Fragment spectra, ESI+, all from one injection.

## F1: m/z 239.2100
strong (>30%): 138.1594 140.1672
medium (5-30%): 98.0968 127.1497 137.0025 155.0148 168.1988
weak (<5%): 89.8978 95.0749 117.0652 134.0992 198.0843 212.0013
Ion formula C14H27N2O+; adduct and structure open. This scan alone may not settle the call. Much of the strong signal is not assigned to this ion. Retention 37.0 min.

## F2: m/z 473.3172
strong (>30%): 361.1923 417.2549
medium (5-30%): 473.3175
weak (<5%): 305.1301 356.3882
Ion C29H46O3P+, likely [M+H]+ of C29H45O3P; structure open. (p = 0.70). Retention 37.0 min.
Fragment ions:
  473.3175 = C29H46O3P+ (precursor)
  417.2549 = C25H38O3P+
  361.1923 = C21H30O3P+
Chance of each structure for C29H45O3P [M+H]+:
  0.30 CC(C)(C)c1ccc(OP(C)(=O)Oc2ccc(C(C)(C)C)cc2C(C)(C)C)c(C(C)(C)C)c1
  0.11 bis(2,4-ditert-butylphenyl) methyl phosphite, COP(Oc1ccc(C(C)(C)C)cc1C(C)(C)C)Oc1ccc(C(C)(C)C)cc1C(C)(C)C
  0.04 Cc1cc(C(C)(C)C)c(OP(O)Oc2ccc(C(C)(C)C)cc2C(C)(C)C)c(C(C)(C)C)c1
  0.03 Cc1cc(C(C)(C)C)cc(C(C)(C)C)c1OP(O)Oc1ccc(C(C)(C)C)cc1C(C)(C)C
  0.52 something else

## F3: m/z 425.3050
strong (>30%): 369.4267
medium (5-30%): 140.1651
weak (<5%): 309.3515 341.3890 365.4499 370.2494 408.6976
Ion formula C28H41O3+; adduct and structure open. This scan alone may not settle the call. Much of the strong signal is not assigned to this ion. Retention 37.1 min.

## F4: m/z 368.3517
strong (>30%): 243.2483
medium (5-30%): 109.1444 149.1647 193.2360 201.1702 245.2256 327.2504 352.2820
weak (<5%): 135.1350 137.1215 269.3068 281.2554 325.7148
Ion formula C23H46NO2+; adduct and structure open. This scan alone may not settle the call. Much of the strong signal is not assigned to this ion. Retention 37.1 min.

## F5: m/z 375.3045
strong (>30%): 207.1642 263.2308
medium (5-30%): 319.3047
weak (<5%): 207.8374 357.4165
Best ion formula, uncertain: C28H39+. This scan alone may not settle the call. Much of the strong signal is not assigned to this ion. Retention 37.2 min.

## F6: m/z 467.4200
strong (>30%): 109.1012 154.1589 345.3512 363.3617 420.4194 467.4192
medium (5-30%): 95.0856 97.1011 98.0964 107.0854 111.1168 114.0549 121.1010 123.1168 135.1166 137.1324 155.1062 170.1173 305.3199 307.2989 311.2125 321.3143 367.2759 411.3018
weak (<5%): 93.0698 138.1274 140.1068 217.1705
Small ions: 154.1589 C10H20N+, 137.1324 C10H17+, 135.1166 C10H15+, 123.1168 C9H15+, 121.1010 C9H13+, 114.0549 C5H8NO2+, 111.1168 C8H15+, 109.1012 C8H13+, 107.0854 C8H11+, 98.0964 C6H12N+, 97.1011 C7H13+, 95.0856 C7H11+. Ranked ion formulas (unconfirmed): C28H55N2O3+ 0.40. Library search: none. Retention 37.2 min.

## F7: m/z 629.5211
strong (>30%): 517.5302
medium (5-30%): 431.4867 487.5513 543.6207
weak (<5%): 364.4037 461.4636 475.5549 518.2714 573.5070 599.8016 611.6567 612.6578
Likely inorganic or metal-containing ion. (p = 0.80). Retention 37.2 min.

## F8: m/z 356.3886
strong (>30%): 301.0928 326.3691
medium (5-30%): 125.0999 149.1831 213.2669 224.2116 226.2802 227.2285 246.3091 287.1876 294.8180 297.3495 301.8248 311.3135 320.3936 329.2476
Best ion formula, uncertain: C23H50NO+. This scan alone may not settle the call. Much of the strong signal is not assigned to this ion. Retention 37.2 min.

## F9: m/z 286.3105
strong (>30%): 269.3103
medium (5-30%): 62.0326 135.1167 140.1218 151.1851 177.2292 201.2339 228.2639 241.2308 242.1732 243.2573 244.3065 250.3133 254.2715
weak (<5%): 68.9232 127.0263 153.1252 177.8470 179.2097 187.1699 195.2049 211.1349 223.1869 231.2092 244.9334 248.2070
Best ion formula, uncertain: C18H40NO+. Retention 37.3 min.

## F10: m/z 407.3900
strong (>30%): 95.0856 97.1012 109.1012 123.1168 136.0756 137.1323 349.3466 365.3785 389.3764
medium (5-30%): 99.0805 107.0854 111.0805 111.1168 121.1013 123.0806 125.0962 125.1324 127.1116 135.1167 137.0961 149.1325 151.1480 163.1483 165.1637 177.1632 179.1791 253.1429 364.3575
Ion C27H51O2+, likely [M+H]+ of C27H50O2; structure open. (p = 0.90). Retention 37.3 min.
Fragment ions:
  389.3764 = C27H49O+
  365.3785 = C25H49O+
  349.3466 = C24H45O+
  179.1791 = C13H23+
  177.1632 = C13H21+
  165.1637 = C12H21+
  163.1483 = C12H19+
  151.1480 = C11H19+
  149.1325 = C11H17+
  137.1323 = C10H17+
  137.0961 = C9H13O+
  135.1167 = C10H15+
  127.1116 = C8H15O+
  125.1324 = C9H17+
  125.0962 = C8H13O+
  123.1168 = C9H15+
  123.0806 = C8H11O+
  121.1013 = C9H13+
  111.1168 = C8H15+
  111.0805 = C7H11O+
  109.1012 = C8H13+
  107.0854 = C8H11+
  99.0805 = C6H11O+
  97.1012 = C7H13+
  95.0856 = C7H11+

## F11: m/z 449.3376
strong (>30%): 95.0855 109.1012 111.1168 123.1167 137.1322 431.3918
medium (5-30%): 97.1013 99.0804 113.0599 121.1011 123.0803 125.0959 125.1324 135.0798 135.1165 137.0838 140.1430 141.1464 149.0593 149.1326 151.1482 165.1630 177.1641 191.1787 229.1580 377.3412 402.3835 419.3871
Small ions: 151.1482 C11H19+, 149.1326 C11H17+, 140.1430 C9H18N+, 137.1322 C10H17+, 135.1165 C10H15+, 125.1324 C9H17+, 123.1167 C9H15+, 121.1011 C9H13+, 111.1168 C8H15+, 109.1012 C8H13+, 97.1013 C7H13+, 95.0855 C7H11+. Ranked ion formulas (unconfirmed): C26H45N2O4+ 0.14. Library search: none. Retention 37.4 min.

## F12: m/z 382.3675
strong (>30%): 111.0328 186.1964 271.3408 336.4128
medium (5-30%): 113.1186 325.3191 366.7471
Ion formula C24H48NO2+; adduct and structure open. This scan alone may not settle the call. Much of the strong signal is not assigned to this ion. Retention 37.5 min.

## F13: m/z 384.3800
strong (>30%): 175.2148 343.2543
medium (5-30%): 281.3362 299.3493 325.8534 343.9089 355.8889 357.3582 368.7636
Best ion formula, uncertain: C24H50NO2+. This scan alone may not settle the call. Much of the strong signal is not assigned to this ion. Retention 37.5 min.

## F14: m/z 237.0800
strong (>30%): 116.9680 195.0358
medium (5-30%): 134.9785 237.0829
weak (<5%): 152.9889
Probably not a sample metabolite as such: calcium adduct ion, CaC8H21O3S+. (p = 0.93). Retention 37.5 min.

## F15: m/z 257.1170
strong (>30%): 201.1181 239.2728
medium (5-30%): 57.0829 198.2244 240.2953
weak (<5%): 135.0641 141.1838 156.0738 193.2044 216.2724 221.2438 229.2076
Best ion formula, uncertain: C16H17O3+. This scan alone may not settle the call. Much of the strong signal is not assigned to this ion. Retention 37.6 min.

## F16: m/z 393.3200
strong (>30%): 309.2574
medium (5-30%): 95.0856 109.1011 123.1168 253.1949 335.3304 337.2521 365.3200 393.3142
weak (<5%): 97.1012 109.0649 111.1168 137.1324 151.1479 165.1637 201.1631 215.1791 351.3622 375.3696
Small ions: 123.1168 C9H15+, 109.1011 C8H13+, 95.0856 C7H11+. Formula: undetermined. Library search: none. Retention 37.6 min.

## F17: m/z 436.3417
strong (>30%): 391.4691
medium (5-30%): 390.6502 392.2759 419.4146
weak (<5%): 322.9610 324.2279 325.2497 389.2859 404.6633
Best ion formula, uncertain: C26H46NO4+. This scan alone may not settle the call. Much of the strong signal is not assigned to this ion. Retention 37.7 min.

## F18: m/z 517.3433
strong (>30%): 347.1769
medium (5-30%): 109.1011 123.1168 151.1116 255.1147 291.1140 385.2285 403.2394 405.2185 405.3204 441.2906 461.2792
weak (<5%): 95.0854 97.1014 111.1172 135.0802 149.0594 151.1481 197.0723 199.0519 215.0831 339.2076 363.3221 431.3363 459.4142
Best ion formula, uncertain: C31H50O4P+. (p = 0.55). Retention 37.7 min.
Fragment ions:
  461.2792 = C27H42O4P+
  405.2185 = C23H34O4P+
  403.2394 = C24H36O3P+
  347.1769 = C20H28O3P+
  291.1140 = C16H20O3P+
  255.1147 = C13H20O3P+
  215.0831 = C10H16O3P+
  151.1116 = C10H15O+
  123.1168 = C9H15+
  109.1011 = C8H13+

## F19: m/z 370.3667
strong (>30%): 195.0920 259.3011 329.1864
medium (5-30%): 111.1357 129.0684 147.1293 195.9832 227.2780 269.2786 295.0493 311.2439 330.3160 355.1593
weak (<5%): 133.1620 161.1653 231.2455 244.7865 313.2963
Ion formula C23H48NO2+; adduct and structure open. This scan alone may not settle the call. Much of the strong signal is not assigned to this ion. Retention 37.8 min.

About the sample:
Species: Homo sapiens
MS platform: LTQ Orbitrap Velos
Study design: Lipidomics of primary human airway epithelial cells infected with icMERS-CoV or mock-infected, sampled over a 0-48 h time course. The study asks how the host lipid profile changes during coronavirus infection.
Time: 36 h
Method: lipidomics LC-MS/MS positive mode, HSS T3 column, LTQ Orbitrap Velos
Material: primary human airway epithelial cells
Treatment: icMERS-CoV infection
Title: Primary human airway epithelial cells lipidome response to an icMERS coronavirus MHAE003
